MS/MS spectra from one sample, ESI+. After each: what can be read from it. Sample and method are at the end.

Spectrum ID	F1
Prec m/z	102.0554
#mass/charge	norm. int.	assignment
56.0503	8	C3H6N+
56.9656	12
57.0343	12	C3H5O+
58.0659	4
60.0452	12	C2H6NO+
61.0404	5
74.0607	8	C3H8NO+
79.0185	6
84.0449	9	C4H6NO+
85.0290	100	C4H5O2+
87.0684	14
88.0238	3
102.0553	25	C4H8NO2+ (precursor)
//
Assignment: C4H8NO2+; most likely C4H7NO2 as [M+H]+. No structure assigned. Confidence 0.75. It comes off at 449 s.
Chance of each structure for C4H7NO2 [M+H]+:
Acetoacetamide, CC(=O)CC(N)=O 0.27
other 0.73

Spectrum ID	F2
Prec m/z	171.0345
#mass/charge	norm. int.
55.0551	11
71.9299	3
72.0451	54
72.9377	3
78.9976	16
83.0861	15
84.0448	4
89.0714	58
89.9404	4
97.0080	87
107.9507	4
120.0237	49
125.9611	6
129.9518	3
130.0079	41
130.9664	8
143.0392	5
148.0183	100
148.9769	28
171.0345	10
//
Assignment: Unknown. It comes off at 451 s.

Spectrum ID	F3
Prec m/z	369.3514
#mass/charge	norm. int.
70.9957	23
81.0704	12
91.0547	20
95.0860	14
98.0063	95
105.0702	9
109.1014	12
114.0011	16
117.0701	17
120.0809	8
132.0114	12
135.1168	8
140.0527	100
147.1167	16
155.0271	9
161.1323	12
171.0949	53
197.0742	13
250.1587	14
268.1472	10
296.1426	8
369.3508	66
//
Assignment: Ion formula probably C27H45+. Some main peaks are unassigned, so the spectrum may be mixed. It comes off at 451 s.

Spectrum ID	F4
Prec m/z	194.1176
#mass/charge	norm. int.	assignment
58.0659	21	C3H8N+
82.9338	3
107.0494	7	C7H7O+
109.9588	2
111.9688	4
129.9792	3
135.0440	61	C8H7O2+
141.9704	4
149.0598	2
170.9726	4
194.1173	100	C11H16NO2+ (precursor)
//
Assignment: Ion formula probably C11H16NO2+. Possibly formed in the source. Confidence 0.58. It comes off at 451 s.

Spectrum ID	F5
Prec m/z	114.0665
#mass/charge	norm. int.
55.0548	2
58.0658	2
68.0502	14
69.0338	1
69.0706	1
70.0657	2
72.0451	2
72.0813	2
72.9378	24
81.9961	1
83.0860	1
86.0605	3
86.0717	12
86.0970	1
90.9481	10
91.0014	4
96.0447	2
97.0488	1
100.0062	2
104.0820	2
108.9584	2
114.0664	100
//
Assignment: Ion formula probably C4H8N3O+. The call may need more than this one scan. It comes off at 451 s.

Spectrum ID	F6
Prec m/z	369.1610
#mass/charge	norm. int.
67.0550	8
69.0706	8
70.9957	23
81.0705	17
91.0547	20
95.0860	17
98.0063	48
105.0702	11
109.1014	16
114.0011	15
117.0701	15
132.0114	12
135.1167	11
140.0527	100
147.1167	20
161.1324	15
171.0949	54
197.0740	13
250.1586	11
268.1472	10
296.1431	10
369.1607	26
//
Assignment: Small ions: 135.1167 C10H15+, 117.0701 C9H9+, 109.1014 C8H13+, 105.0702 C8H9+, 95.0860 C7H11+, 91.0547 C7H7+, 81.0705 C6H9+, 69.0706 C5H9+, 67.0550 C5H7+. Possible markers: 91.0547 (benzyl or tropylium). It comes off at 451 s.

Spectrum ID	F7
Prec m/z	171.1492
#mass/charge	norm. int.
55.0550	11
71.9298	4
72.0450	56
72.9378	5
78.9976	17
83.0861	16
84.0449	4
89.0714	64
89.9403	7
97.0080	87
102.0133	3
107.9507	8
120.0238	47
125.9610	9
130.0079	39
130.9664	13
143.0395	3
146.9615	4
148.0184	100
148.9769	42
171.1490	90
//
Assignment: C9H19N2O+; most likely C9H18N2O as [M+H]+. No structure assigned. Some main peaks are unassigned, so the spectrum may be mixed. It comes off at 452 s.

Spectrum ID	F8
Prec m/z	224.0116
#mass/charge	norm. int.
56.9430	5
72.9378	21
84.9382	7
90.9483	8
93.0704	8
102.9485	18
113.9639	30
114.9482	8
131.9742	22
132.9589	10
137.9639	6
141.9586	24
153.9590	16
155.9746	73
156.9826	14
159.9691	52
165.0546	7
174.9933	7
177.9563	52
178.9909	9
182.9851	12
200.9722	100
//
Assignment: Reads as inorganic or metal-containing ion. Confidence 0.80. It comes off at 452 s.

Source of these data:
Sample origin: Homo sapiens
Study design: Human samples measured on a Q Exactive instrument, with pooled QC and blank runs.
This injection: method: Q Exactive
Dataset: data grenoble-08-06-2020-blabla
